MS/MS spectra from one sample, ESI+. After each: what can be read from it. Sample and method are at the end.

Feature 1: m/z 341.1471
70.065/36% (C4H8N+)
72.081/4% (C4H10N+)
84.045/11% (C4H6NO+)
84.081/13% (C5H10N+)
116.071/100% (C5H10NO2+)
120.081/4% (C8H10N+)
130.087/4% (C6H12NO2+)
181.061/9% (C8H9N2O3+)
195.077/7% (C9H11N2O3+)
196.061/5% (C9H10NO4+)
208.083/7%
209.056/6% (C9H9N2O4+)
226.045/5%
226.155/4%
Annotation: Likely formula C14H20N4O6 ([M+H]+, ion C14H21N4O6+). Confidence 0.88. It comes off at 0.5 min.
Ranked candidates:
- NC(=O)CC(NC(=O)C1CCC(=O)N1)C(=O)N1CCCC1C(=O)O as [M+H]+ (in silico), p=16%
- Glu-Asn-Pro, NC(=O)CC(NC(=O)C(N)CCC(=O)O)C(=O)N1CCCC1C(=O)O as [M+H-H2O]+, p=4%
- none of these, p=80%

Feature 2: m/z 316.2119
74.097/92% (C4H12N+)
97.065/100% (C6H9O+)
101.060/68% (C5H9O2+)
109.065/59% (C7H9O+)
111.044/55% (C6H7O2+)
113.060/67% (C6H9O2+)
115.076/50% (C6H11O2+)
123.081/59%
153.091/42% (C9H13O2+)
193.123/57%
253.144/52% (C14H21O4+ (loss of C2H9NO))
263.128/62%
281.138/71%
299.149/52%
Annotation: Ion formula probably C16H30NO5+. This ion alone may not settle the call. Confidence 0.85. It comes off at 2.8 min.

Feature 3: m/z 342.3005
67.055/10% (C5H7+)
69.070/17% (C5H9+)
80.948/30%
81.070/15% (C6H9+)
83.086/13% (C6H11+)
90.977/13%
93.070/11% (C7H9+)
95.086/21% (C7H11+)
105.034/65% (C7H5O+)
109.101/26% (C8H13+)
121.101/11%
123.117/27% (C9H15+)
149.133/11% (C11H17+)
163.075/100%
Annotation: Likely formula C20H36O3 ([M+NH4]+, ion C20H40NO3+). Confidence 0.84. It comes off at 5.7 min.

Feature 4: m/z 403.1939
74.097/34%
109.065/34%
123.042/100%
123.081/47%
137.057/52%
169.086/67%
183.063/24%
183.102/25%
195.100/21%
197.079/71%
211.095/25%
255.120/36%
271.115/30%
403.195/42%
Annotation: Low-mass fragments fit 109.065 C7H9O+, 74.097 C4H12N+. It comes off at 2.7 min.

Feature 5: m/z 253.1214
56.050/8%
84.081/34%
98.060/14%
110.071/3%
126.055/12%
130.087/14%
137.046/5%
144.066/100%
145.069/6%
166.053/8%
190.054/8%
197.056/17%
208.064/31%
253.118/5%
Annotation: Precursor loses C2H7N to 208.064. Low-mass fragments fit 130.087 C6H12NO2+, 84.081 C5H10N+, 56.050 C3H6N+. Formula candidates: C9H21N2O4S+ (score 0.24, explains 78%). It comes off at 0.3 min.

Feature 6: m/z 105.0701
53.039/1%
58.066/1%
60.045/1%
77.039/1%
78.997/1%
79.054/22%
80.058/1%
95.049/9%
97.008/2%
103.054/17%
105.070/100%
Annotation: Composition C8H9+; not identified further. It comes off at 0.7 min.

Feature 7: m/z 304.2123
55.055/14% (C4H7+)
59.050/20% (C3H7O+)
69.070/32% (C5H9+)
80.948/14%
81.070/21% (C6H9+)
83.086/15% (C6H11+)
90.977/100%
95.086/31% (C7H11+)
97.065/21% (C6H9O+)
99.081/14% (C6H11O+)
101.060/28% (C5H9O2+)
109.101/29% (C8H13+)
113.060/15% (C6H9O2+)
121.101/13%
Annotation: Ion formula probably C15H30NO5+. Confidence 0.63. It comes off at 4.6 min.

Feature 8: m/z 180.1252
95.060/50% (C5H7N2+ (loss of C3H7N3))
97.076/37% (C5H9N2+ (loss of C3H5N3))
110.072/24% (C5H8N3+ (loss of C3H6N2))
112.087/31% (C5H10N3+ (loss of C3H4N2))
116.972/85%
122.072/32% (C6H8N3+ (loss of C2H6N2))
123.092/22%
137.083/100% (C6H9N4+ (loss of C2H5N))
138.086/22%
138.103/54% (C7H12N3+ (loss of CH2N2))
139.098/39% (C6H11N4+ (loss of C2H3N))
139.988/57%
164.118/29%
180.125/30% (precursor)
Annotation: Ion formula probably C8H14N5+. Confidence 0.58. It comes off at 8.1 min.

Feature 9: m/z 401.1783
74.097/42%
95.086/31% (C7H11+)
97.065/61% (C6H9O+)
99.044/39% (C5H7O2+)
101.060/29% (C5H9O2+)
109.065/29% (C7H9O+)
113.060/30% (C6H9O2+)
115.076/26% (C6H11O2+)
121.101/30%
123.042/100% (C5H8NaO2+)
123.081/64%
137.058/72% (C6H10NaO2+)
197.079/33% (C8H14NaO4+)
211.095/52% (C9H16NaO4+)
Annotation: Ion formula probably C17H30NaO9+. Confidence 0.61. It comes off at 3.9 min.

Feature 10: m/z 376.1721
70.065/9% (C4H8N+)
72.081/12% (C4H10N+)
86.097/100% (C5H12N+)
88.040/12% (C3H6NO2+)
102.055/12% (C4H8NO2+)
132.102/47% (C6H14NO2+)
173.129/14% (C8H17N2O2+)
175.108/8% (C7H15N2O3+)
181.061/14% (C8H9N2O3+)
199.072/20% (C8H11N2O4+)
201.124/19% (C9H17N2O3+)
215.139/13% (C10H19N2O3+)
227.066/15% (C9H11N2O5+)
245.077/11% (C9H13N2O6+)
Annotation: Tentatively Glu-Asp-Ile, CCC(C)C(NC(=O)C(CC(=O)O)NC(=O)C(N)CCC(=O)O)C(=O)O or a related isomer (C15H25N3O8, [M+H]+). Likely class: Polypeptides. Confidence 0.51. It comes off at 1.6 min.
Ranked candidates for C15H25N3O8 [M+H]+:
- Glu-Asp-Ile, CCC(C)C(NC(=O)C(CC(=O)O)NC(=O)C(N)CCC(=O)O)C(=O)O, p=28%
- Glu-Asp-Leu, CC(C)CC(NC(=O)C(CC(=O)O)NC(=O)C(N)CCC(=O)O)C(=O)O, p=5%
- none of these, p=67%

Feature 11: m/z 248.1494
71.049/37% (C4H7O+)
99.044/37% (C5H7O2+)
103.039/73% (C4H7O3+)
109.065/49% (C7H9O+)
111.081/45% (C7H11O+)
113.060/50% (C6H9O2+)
123.081/67%
129.091/100% (C7H13O2+)
149.097/81% (C10H13O+ (loss of CH9NO4))
169.086/50% (C9H13O3+ (loss of C2H9NO2))
177.092/70% (C11H13O2+ (loss of H9NO3))
195.102/93% (C11H15O3+ (loss of 2 H2O + NH3))
213.112/62% (C11H17O4+ (loss of H2O + NH3))
233.080/53%
Annotation: Composition C11H22NO5+; not identified further. A better scan would help confirm this. Confidence 0.98. It comes off at 2.1 min.

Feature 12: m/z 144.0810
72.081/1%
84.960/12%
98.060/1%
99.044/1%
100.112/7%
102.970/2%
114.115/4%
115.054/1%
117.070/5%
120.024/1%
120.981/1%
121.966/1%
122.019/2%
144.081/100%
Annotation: Ion formula probably C10H10N+. This ion alone may not settle the call. It comes off at 1.3 min.

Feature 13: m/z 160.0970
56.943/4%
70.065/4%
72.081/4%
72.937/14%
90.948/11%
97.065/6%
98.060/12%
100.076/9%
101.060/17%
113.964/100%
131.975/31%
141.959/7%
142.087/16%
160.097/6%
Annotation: Likely formula C7H13NO3 ([M+H]+, ion C7H14NO3+). Much of the strong signal is not assigned to this ion. It comes off at 0.4 min.

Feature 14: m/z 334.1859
70.029/16% (C3H4NO+)
72.081/13% (C4H10N+)
84.081/33% (C5H10N+)
86.097/35% (C5H12N+)
129.066/15%
132.102/15% (C6H14NO2+)
136.076/100% (C8H10NO+)
137.060/11% (C8H9O2+)
155.045/19%
156.077/12%
165.055/15% (C9H9O3+)
182.082/17% (C9H12NO3+)
189.087/20%
203.067/12%
Annotation: Ion formula probably C15H28NO7+. This spectrum alone may not be enough to confirm it. Confidence 0.53. It comes off at 0.7 min.

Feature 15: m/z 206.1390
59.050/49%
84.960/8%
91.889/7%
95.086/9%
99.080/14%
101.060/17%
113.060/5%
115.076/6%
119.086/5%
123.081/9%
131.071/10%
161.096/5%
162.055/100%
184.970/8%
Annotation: Likely formula C9H16O4 ([M+NH4]+, ion C9H20NO4+). Much of the strong signal is not assigned to this ion. It comes off at 1.9 min.

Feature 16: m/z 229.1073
72.081/14%
83.049/25% (C5H7O+)
85.029/10% (C4H5O2+)
105.070/10% (C8H9+)
107.086/66% (C8H11+)
109.065/48% (C7H9O+)
123.081/21%
125.060/17% (C7H9O2+)
151.076/47% (C9H11O2+ (loss of C2H6O3))
153.055/100% (C8H9O3+ (loss of C3H8O2))
154.059/11%
165.091/33% (C10H13O2+ (loss of CH2O2 + H2O))
169.086/24% (C9H13O3+ (loss of C2H4O2))
183.114/14%
Annotation: Likely formula C11H16O5 ([M+H]+, ion C11H17O5+). Confidence 0.89. It comes off at 1.6 min.

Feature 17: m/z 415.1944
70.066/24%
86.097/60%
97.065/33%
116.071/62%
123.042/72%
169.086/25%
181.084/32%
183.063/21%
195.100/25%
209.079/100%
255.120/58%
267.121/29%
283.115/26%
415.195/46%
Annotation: Low-mass fragments fit 116.071 C5H10NO2+, 97.065 C6H9O+, 86.097 C5H12N+, 70.066 C4H8N+. It comes off at 3.0 min.

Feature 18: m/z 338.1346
70.029/9% (C3H4NO+)
84.081/6% (C5H10N+)
120.081/100% (C8H10N+)
121.084/7%
124.087/7% (C6H10N3+)
130.066/12% (C9H8N+)
136.076/6% (C8H10NO+)
189.103/8% (C11H13N2O+)
217.097/6% (C12H13N2O2+)
218.081/11% (C12H12NO3+)
223.108/6% (C11H15N2O3+)
235.108/93% (C12H15N2O3+)
236.111/12%
263.103/11% (C13H15N2O4+ (loss of C2H5NO2))
Annotation: Tentatively Asp-Phe-Gly, NC(CC(=O)O)C(=O)NC(Cc1ccccc1)C(=O)NCC(=O)O or a related isomer (C15H19N3O6, [M+H]+). Confidence 0.51. It comes off at 1.1 min.
Ranked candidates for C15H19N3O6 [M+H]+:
- Asp-Phe-Gly, NC(CC(=O)O)C(=O)NC(Cc1ccccc1)C(=O)NCC(=O)O, p=10%
- none of these, p=90%

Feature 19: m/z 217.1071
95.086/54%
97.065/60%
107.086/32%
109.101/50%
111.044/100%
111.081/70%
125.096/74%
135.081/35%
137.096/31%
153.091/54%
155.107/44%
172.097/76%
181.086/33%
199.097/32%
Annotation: Precursor loses H2O to 199.097, 2 H2O to 181.086, CH2O2 + H2O to 153.091. Low-mass fragments fit 172.097 C8H14NO3+, 155.107 C9H15O2+, 137.096 C9H13O+, 125.096 C8H13O+, 111.081 C7H11O+, 111.044 C6H7O2+, 109.101 C8H13+, 107.086 C8H11+, 97.065 C6H9O+, 95.086 C7H11+. It comes off at 2.3 min.

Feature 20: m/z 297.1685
85.029/38% (C4H5O2+)
95.085/32% (C7H11+)
97.065/71% (C6H9O+)
99.044/64% (C5H7O2+)
109.065/43% (C7H9O+)
111.044/30% (C6H7O2+)
111.081/51% (C7H11O+)
113.060/74% (C6H9O2+)
121.101/48%
123.042/35%
123.081/100%
153.091/36% (C9H13O2+)
181.084/99%
297.167/48% (precursor)
Annotation: Ion formula probably C16H25O5+. A better scan would help confirm this. Confidence 0.64. It comes off at 3.4 min.

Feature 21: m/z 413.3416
69.070/20% (C5H9+)
81.070/13% (C6H9+)
90.977/21%
95.086/21% (C7H11+)
109.101/18% (C8H13+)
119.086/51% (C9H11+)
151.076/100% (C9H11O2+)
152.079/11%
165.091/44% (C10H13O2+)
177.091/21% (C11H13O2+)
179.107/13% (C11H15O2+)
191.107/32% (C12H15O2+)
205.123/35% (C13H17O2+)
413.342/20% (precursor)
Annotation: Tentatively CC(C)=CCCC(C)CCCC(C)=CCCC1(C)CCc2cc(O)c(C)c(C)c2O1 or a related isomer (C28H44O2, [M+H]+). Likely class: Prenol lipids. Confidence 0.50. It comes off at 6.5 min.
Ranked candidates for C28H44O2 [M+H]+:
- CC(C)=CCCC(C)CCCC(C)=CCCC1(C)CCc2cc(O)c(C)c(C)c2O1, p=24%
- CC(=CCCC1(C)CCc2c(C)c(O)cc(C)c2O1)CCC=C(C)CCCC(C)C, p=14%
- C=CC(C(C)CCC=C(C)CCCC(C)C)C1(C)CCc2c(C)c(O)cc(C)c2O1, p=3%
- none of these, p=59%

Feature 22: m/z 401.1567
74.097/49%
81.070/34% (C6H9+)
95.086/49% (C7H11+)
97.065/99% (C6H9O+)
99.044/60% (C5H7O2+)
101.060/41% (C5H9O2+)
109.065/42% (C7H9O+)
111.081/36% (C7H11O+)
113.060/42% (C6H9O2+)
121.101/51%
123.042/60% (C5H8NaO2+)
123.081/100%
137.057/34% (C6H10NaO2+)
271.094/34% (C14H16NaO4+)
Annotation: Ion formula probably C20H26NaO7+. A better scan would help confirm this. Confidence 0.81. It comes off at 3.9 min.

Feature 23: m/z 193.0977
89.060/14%
97.065/36% (C6H9O+ (loss of C4H4N2O))
111.081/9% (C7H11O+ (loss of C3H2N2O))
118.065/11% (C8H8N+ (loss of C2H5NO2))
130.065/22% (C9H8N+ (loss of CH5NO2))
136.076/100% (C8H10NO+ (loss of C2H3NO))
139.076/10% (C8H11O2+ (loss of C2H2N2))
148.076/88% (C9H10NO+ (loss of CH3NO))
148.112/11%
157.086/10%
170.973/10%
176.071/15% (C10H10NO2+ (loss of NH3))
176.107/35%
188.925/17%
Annotation: Ion formula probably C10H13N2O2+. Confidence 0.59. It comes off at 0.6 min.

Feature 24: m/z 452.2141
70.065/46% (C4H8N+)
84.045/11% (C4H6NO+)
116.071/25% (C5H10NO2+)
120.081/17% (C8H10N+)
136.076/6% (C8H10NO+)
144.081/23% (C10H10N+)
213.124/100% (C10H17N2O3+)
214.127/9%
272.272/6%
277.022/7%
311.924/6%
327.852/6%
415.047/7%
430.169/6%
Annotation: Likely formula C20H29N5O7 ([M+H]+, ion C20H30N5O7+). Confidence 0.72. It comes off at 1.4 min.
Ranked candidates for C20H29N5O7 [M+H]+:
- NC(=O)CCC(NC(=O)C1CCC(=O)N1)C(=O)N1CCCC1C(=O)N1CCCC1C(=O)O (in silico), p=13%
- none of these, p=87%

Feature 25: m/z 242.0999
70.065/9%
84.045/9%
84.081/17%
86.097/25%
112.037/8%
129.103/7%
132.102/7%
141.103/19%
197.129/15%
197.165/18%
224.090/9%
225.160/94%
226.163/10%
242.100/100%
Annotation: Composition C9H17NNaO5+; not identified further. It comes off at 0.6 min.

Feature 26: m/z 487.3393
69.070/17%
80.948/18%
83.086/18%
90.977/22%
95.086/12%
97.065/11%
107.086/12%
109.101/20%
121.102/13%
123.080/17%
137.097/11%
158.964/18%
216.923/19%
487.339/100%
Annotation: Low-mass fragments fit 137.097 C9H13O+, 109.101 C8H13+, 107.086 C8H11+, 97.065 C6H9O+, 95.086 C7H11+, 83.086 C6H11+, 69.070 C5H9+. It comes off at 5.7 min.

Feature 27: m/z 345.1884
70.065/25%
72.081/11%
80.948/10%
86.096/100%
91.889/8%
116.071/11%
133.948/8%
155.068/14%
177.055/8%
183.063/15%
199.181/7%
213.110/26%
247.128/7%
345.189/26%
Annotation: Low-mass fragments fit 116.071 C5H10NO2+, 86.096 C5H12N+, 72.081 C4H10N+, 70.065 C4H8N+. It comes off at 1.6 min.

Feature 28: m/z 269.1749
69.070/52% (C5H9+)
80.948/65%
81.070/45% (C6H9+)
83.086/76% (C6H11+)
93.070/59% (C7H9+)
97.065/45% (C6H9O+)
107.086/58% (C8H11+)
109.101/72% (C8H13+)
123.081/48%
123.117/73% (C9H15+)
131.050/76% (C9H7O+)
135.117/44% (C10H15+)
167.034/100%
251.201/49%
Annotation: Likely formula C15H24O4 ([M+H]+, ion C15H25O4+). Confidence 0.72. It comes off at 5.2 min.

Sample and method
Sample origin: Mus musculus
Acquired on: Q Exactive
Run details: treatment: mono-colonized with Lachnospiraceae sp; material: feces
Dataset: Mono-Colonized GF Reporter Mice
